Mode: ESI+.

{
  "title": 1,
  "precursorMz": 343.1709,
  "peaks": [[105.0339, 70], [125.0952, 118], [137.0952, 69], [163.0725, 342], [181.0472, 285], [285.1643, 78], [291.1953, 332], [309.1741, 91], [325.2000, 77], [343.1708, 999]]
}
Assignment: Ion formula probably C15H28NaO7+. This ion alone may not settle the call. Eluted at 3.7 min.

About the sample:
Organism listed for the study: Homo sapiens
MS platform: maXis
Preparation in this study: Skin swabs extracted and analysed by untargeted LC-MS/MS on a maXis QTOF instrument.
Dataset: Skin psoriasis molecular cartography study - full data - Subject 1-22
